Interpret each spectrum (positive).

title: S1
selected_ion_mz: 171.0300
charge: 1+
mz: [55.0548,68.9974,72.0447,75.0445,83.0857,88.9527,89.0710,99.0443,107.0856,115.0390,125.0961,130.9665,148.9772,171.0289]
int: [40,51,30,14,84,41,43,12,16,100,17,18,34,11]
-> Small ions: 115.0390 C5H7O3+, 99.0443 C5H7O2+. Observed at 115 s.

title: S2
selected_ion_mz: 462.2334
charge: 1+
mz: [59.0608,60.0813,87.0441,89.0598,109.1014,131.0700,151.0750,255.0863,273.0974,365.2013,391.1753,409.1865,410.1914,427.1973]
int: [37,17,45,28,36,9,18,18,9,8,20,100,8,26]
annotation: [null,null,"C4H7O2+","C4H9O2+","C8H13+","C6H11O3+","C9H11O2+","C12H15O6+","C12H17O7+",null,"C21H27O7+ (loss of H9NO3)","C21H29O8+ (loss of 2 H2O + NH3)",null,"C21H31O9+ (loss of H2O + NH3)"]
-> Best ion formula, uncertain: C21H36NO10+. Observed at 116 s.

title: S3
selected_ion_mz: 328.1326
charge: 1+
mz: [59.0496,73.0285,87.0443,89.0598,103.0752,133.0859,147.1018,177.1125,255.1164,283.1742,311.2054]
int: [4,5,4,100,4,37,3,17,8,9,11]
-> Small ions: 89.0598 C4H9O2+, 73.0285 C3H5O2+. Often a marker: 89.0598 (polyethylene glycol unit); isomers are possible. Formula candidates: C14H22N3O4S+, score 0.11. Observed at 116 s.

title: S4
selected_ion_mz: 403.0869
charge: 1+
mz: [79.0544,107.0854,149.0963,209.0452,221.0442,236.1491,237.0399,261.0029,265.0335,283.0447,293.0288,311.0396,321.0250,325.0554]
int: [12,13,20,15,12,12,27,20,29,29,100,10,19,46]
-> Small ions: 149.0963 C10H13O+, 107.0854 C8H11+, 79.0544 C6H7+. Observed at 119 s.

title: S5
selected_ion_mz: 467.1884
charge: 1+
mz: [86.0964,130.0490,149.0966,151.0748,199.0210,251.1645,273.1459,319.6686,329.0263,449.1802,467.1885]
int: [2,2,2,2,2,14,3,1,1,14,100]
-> Losses from the precursor: H2O to 449.1802. Small ions: 149.0966 C10H13O+, 130.0490 C5H8NO3+, 86.0964 C5H12N+. Observed at 121 s.

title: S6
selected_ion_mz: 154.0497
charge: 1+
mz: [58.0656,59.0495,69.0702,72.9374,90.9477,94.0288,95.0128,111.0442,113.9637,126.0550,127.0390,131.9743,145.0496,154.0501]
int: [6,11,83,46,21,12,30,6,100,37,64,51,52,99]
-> Best ion formula, uncertain: C7H8NO3+. Some main peaks are unassigned, so the spectrum may be mixed. Observed at 123 s.

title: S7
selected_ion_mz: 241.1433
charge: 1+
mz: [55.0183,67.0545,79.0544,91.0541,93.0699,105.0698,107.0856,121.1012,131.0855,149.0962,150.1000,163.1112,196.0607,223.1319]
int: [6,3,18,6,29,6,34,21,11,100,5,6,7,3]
annotation: ["C3H3O+",null,"C6H7+","C7H7+","C7H9+","C8H9+","C8H11+","C9H13+","C10H11+","C10H13O+ (loss of C3H8O3)",null,"C11H15O+ (loss of C2H6O3)",null,null]
-> A weak lead: MG 10:3, C13H20O4, [M+H]+. Observed at 124 s.

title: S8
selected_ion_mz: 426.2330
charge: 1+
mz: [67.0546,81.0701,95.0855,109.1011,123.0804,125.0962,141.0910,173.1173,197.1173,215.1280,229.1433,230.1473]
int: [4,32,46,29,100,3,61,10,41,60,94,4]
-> Formula candidates: C18H36NO10+, score 0.88. Top candidate: [M+NH4]+ of C18H32O10. If C18H36NO10+: main product ions: 229.1433 C12H21O4+, 215.1280 C11H19O4+, 197.1173 C11H17O3+, 173.1173 C9H17O3+, 141.0910 C8H13O2+, 123.0804 C8H11O+, 109.1011 C8H13+, 95.0855 C7H11+, 81.0701 C6H9+, 67.0546 C5H7+. Observed at 129 s.

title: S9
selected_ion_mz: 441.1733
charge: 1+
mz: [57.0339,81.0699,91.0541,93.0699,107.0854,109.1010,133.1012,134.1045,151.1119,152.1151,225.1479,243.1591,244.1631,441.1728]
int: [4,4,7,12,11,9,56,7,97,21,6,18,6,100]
annotation: ["C3H5O+","C6H9+","C7H7+","C7H9+","C8H11+","C8H13+","C10H13+",null,"C10H15O+",null,"C13H21O3+","C13H23O4+",null,"C19H30NaO10+ precursor"]
-> Best ion formula, uncertain: C19H30NaO10+. Another ion of the same compound would help confirm this. Observed at 130 s.

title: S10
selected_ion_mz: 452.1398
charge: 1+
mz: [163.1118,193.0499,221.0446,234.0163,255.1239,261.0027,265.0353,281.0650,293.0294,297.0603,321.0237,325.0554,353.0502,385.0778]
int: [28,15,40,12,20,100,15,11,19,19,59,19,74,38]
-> Unknown. Observed at 131 s.

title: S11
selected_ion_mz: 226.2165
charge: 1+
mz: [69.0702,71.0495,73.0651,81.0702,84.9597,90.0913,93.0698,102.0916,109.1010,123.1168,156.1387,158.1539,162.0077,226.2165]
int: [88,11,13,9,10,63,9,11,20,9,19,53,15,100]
annotation: ["C5H9+","C4H7O+","C4H9O+","C6H9+",null,"C4H12NO+","C7H9+","C5H12NO+","C8H13+","C9H15+","C9H18NO+ (loss of C5H10)","C9H20NO+ (loss of C5H8)",null,"C14H28NO+ precursor"]
-> Likely formula C14H27NO ([M+H]+, ion C14H28NO+). Observed at 132 s.

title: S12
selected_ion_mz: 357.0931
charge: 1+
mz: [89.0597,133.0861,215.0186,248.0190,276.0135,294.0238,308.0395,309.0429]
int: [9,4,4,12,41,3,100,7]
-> Formula candidates: C14H17N2O9+, score 0.54. Top candidate: [M+H]+ of C14H16N2O9. If C14H17N2O9+: assigned ions: 308.0395 C13H10NO8+, 248.0190 C11H6NO6+, 215.0186 C8H7O7+, 133.0861 C6H13O3+, 89.0597 C4H9O2+. Observed at 133 s.

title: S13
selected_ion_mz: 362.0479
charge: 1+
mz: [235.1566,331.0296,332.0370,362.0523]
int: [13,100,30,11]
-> Losses from the precursor: CH2O to 332.0370. Formula candidates: C14H13NNaO9+, score 0.45; C9H17NO12P+, score 0.42. Observed at 134 s.

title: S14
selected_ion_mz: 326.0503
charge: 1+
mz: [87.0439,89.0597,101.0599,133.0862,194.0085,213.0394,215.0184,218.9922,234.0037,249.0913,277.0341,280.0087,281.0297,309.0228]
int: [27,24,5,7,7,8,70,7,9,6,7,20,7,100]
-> Losses from the precursor: C2H6O to 280.0087. Formula candidates: C13H12NO9+, score 0.87. If C13H12NO9+: assigned ions: 309.0228 C13H9O9+, 281.0297 C12H9O8+, 280.0087 C11H6NO8+, 215.0184 C8H7O7+, 213.0394 C9H9O6+, 87.0439 C4H7O2+. Observed at 134 s.

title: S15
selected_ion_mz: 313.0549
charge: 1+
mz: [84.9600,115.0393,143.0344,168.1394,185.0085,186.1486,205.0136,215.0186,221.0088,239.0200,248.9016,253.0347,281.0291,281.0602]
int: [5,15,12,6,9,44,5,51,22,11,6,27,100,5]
annotation: [null,"C5H7O3+","C6H7O4+",null,"C7H5O6+",null,null,"C8H7O7+ (loss of C5H6O2)",null,"C10H7O7+ (loss of C3H6O2)",null,"C11H9O7+ (loss of C2H4O2)","C12H9O8+ (loss of CH4O)",null]
-> Best ion formula, uncertain: C13H13O9+. This scan alone may not settle the call. Observed at 139 s.

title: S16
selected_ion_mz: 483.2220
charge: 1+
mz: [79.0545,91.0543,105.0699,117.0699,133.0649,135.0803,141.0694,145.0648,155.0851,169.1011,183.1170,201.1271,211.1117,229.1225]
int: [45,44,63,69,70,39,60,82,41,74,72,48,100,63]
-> Formula candidates: C24H35O10+, score 0.81. Top candidate: [M+H]+ of C24H34O10. If C24H35O10+: main product ions: 229.1225 C15H17O2+, 211.1117 C15H15O+, 201.1271 C14H17O+, 183.1170 C14H15+, 169.1011 C13H13+, 155.0851 C12H11+, 145.0648 C10H9O+, 141.0694 C11H9+, 135.0803 C9H11O+, 133.0649 C9H9O+, 117.0699 C9H9+, 105.0699 C8H9+, 91.0543 C7H7+, 79.0545 C6H7+. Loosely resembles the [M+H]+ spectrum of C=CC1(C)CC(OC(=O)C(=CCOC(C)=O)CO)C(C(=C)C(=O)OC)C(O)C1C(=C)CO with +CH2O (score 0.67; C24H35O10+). Observed at 142 s.

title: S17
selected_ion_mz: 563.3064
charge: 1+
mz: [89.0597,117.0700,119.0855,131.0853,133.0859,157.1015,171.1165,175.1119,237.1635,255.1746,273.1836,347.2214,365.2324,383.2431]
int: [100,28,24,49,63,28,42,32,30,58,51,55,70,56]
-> Losses from the precursor: C6H12O6 to 383.2431. Formula candidates: C27H47O12+, score 0.73. Top candidate: [M+H]+ of C27H46O12. If C27H47O12+: fragments: 383.2431 C21H35O6+, 365.2324 C21H33O5+, 273.1836 C18H25O2+, 255.1746 C18H23O+, 237.1635 C18H21+, 175.1119 C12H15O+, 171.1165 C13H15+, 157.1015 C12H13+, 133.0859 C6H13O3+, 131.0853 C10H11+, 119.0855 C9H11+, 117.0700 C9H9+, 89.0597 C4H9O2+. Observed at 145 s.

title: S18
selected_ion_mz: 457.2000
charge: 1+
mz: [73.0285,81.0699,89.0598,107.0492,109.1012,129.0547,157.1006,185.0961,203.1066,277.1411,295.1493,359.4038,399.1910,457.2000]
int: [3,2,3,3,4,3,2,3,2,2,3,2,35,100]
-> Small ions: 157.1006 C12H13+, 129.0547 C6H9O3+, 109.1012 C8H13+, 107.0492 C7H7O+, 89.0598 C4H9O2+, 81.0699 C6H9+, 73.0285 C3H5O2+. Observed at 152 s.

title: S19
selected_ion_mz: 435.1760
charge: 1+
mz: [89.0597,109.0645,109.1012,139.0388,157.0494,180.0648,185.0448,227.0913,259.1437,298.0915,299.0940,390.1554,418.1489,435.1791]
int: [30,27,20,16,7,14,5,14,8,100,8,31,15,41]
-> Losses from the precursor: NH3 to 418.1489, CH3NO to 390.1554. Formula candidates: C21H27N2O8+, score 0.86. If C21H27N2O8+: fragments: 418.1489 C21H24NO8+, 390.1554 C20H24NO7+, 298.0915 C13H16NO7+, 259.1437 C15H19N2O2+, 227.0913 C11H15O5+, 185.0448 C8H9O5+, 180.0648 C9H10NO3+, 157.0494 C7H9O4+, 139.0388 C7H7O3+, 109.1012 C8H13+, 109.0645 C7H9O+, 89.0597 C4H9O2+. Observed at 159 s.

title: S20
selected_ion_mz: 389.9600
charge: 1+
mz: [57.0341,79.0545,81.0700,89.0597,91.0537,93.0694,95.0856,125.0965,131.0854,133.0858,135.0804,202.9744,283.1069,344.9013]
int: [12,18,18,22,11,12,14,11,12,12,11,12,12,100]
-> Small ions: 131.0854 C10H11+, 125.0965 C8H13O+, 95.0856 C7H11+, 93.0694 C7H9+, 91.0537 C7H7+, 89.0597 C4H9O2+, 81.0700 C6H9+, 79.0545 C6H7+, 57.0341 C3H5O+. Often a marker: 89.0597 (polyethylene glycol unit); isomers are possible. Observed at 163 s.

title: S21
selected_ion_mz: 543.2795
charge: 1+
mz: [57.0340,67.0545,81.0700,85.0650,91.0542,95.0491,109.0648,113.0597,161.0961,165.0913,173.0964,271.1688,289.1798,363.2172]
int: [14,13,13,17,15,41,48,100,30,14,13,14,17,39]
annotation: ["C3H5O+","C5H7+","C6H9+","C5H9O+","C7H7+","C6H7O+","C7H9O+","C6H9O2+","C11H13O+","C10H13O2+","C12H13O+","C18H23O2+","C18H25O3+","C21H31O5+"]
-> Best ion formula, uncertain: C27H43O11+. Observed at 173 s.

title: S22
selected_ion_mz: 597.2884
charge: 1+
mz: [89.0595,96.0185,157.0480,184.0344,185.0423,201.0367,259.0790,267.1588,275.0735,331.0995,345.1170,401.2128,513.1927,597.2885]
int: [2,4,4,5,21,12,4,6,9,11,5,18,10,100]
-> Small ions: 96.0185 C3H2N3O+, 89.0595 C4H9O2+. Formula candidates: C28H46NaO12+, score 0.15. Observed at 174 s.

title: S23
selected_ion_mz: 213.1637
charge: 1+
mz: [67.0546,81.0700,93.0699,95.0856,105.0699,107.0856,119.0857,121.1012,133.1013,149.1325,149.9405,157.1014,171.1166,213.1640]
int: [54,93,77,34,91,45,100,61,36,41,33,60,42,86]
annotation: ["C5H7+","C6H9+","C7H9+","C7H11+","C8H9+","C8H11+","C9H11+ (loss of C7H10)","C9H13+ (loss of C7H8)","C10H13+ (loss of C6H8)","C11H17+ (loss of C5H4)",null,"C12H13+ (loss of C4H8)","C13H15+ (loss of C3H6)","C16H21+ precursor"]
-> Best ion formula, uncertain: C16H21+. Observed at 174 s.

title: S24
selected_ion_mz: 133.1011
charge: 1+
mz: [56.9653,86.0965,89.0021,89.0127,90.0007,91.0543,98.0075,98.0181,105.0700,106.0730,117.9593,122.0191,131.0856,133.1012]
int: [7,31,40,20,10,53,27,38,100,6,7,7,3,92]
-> Losses from the precursor: C2H4 to 105.0700, C3H6 to 91.0543. Small ions: 105.0700 C8H9+, 91.0543 C7H7+. Often a marker: 91.0543 (benzyl or tropylium); isomers are possible. Observed at 190 s.

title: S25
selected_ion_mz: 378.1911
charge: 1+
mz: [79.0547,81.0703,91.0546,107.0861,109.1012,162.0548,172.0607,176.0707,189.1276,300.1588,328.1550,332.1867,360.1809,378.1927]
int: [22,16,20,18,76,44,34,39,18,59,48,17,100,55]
annotation: ["C6H7+","C6H9+","C7H7+","C8H11+","C8H13+","C9H8NO2+","C7H10NO4+","C10H10NO2+","C13H17O+","C18H22NO3+ (loss of C2H6O3)","C19H22NO4+ (loss of CH6O2)","C19H26NO4+ (loss of CH2O2)","C20H26NO5+ (loss of H2O)","C20H28NO6+ precursor"]
-> Likely formula C20H27NO6 ([M+H]+, ion C20H28NO6+). Observed at 191 s.

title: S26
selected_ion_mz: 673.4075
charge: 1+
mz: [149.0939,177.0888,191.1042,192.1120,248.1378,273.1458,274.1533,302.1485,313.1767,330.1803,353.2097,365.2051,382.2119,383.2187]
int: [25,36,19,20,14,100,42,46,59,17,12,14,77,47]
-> Formula candidates: C40H58NaO7+, score 0.08. Observed at 215 s.

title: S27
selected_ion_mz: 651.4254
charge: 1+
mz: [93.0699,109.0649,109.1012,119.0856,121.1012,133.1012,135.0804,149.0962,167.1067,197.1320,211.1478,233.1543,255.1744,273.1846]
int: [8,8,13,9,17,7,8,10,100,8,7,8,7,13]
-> Formula candidates: C40H59O7+, score 0.62. Top candidate: [M+H]+ of C40H58O7. If C40H59O7+: main product ions: 273.1846 C18H25O2+, 255.1744 C18H23O+, 233.1543 C15H21O2+, 211.1478 C16H19+, 197.1320 C15H17+, 167.1067 C10H15O2+, 149.0962 C10H13O+, 135.0804 C9H11O+, 133.1012 C10H13+, 121.1012 C9H13+, 119.0856 C9H11+, 109.1012 C8H13+, 109.0649 C7H9O+, 93.0699 C7H9+. Observed at 215 s.

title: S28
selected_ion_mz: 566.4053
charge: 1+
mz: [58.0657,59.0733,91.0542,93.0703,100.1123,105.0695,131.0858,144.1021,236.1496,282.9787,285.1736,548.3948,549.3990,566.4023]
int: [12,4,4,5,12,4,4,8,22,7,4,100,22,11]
annotation: ["C3H8N+",null,null,"C7H9+","C6H14N+",null,null,"C7H14NO2+","C10H22NO5+",null,null,"C32H54NO6+ (loss of H2O)",null,"C32H56NO7+ precursor"]
-> Likely formula C32H55NO7 ([M+H]+, ion C32H56NO7+). Observed at 232 s.

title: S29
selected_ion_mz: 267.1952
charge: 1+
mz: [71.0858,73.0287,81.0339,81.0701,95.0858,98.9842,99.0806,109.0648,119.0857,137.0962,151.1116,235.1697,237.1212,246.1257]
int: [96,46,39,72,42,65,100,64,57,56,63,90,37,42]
annotation: ["C5H11+","C3H5O2+","C5H5O+","C6H9+","C7H11+",null,"C6H11O+","C7H9O+","C9H11+","C9H13O+","C10H15O+","C15H23O2+ (loss of CH4O)",null,null]
-> A weak lead: FA 15:3;O methyl ester, C16H26O3, [M+H]+. This scan alone may not settle the call. Observed at 271 s.

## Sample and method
Source given for the study: environmental samples
MS platform: Q Exactive
Preparation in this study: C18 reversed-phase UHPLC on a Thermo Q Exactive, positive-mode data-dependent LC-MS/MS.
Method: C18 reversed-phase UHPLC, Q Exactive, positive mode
Project: EMP 500 Metabolomics
